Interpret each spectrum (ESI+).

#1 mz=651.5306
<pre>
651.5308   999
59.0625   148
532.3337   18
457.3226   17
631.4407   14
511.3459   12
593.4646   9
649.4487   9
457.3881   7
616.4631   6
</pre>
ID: Ion formula probably C38H71N2O6+. This ion alone may not settle the call. tR 122 s.

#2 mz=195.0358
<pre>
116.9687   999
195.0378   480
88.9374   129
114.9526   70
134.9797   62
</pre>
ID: Reads as inorganic or metal-containing ion. Estimated probability 0.80. tR 122 s.

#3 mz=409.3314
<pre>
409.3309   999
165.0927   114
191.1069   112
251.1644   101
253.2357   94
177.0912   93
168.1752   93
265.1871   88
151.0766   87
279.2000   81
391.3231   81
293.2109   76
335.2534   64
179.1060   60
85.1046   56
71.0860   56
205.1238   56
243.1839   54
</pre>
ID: Ion formula probably C25H45O4+. tR 123 s.

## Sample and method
Species: Homo sapiens
Sample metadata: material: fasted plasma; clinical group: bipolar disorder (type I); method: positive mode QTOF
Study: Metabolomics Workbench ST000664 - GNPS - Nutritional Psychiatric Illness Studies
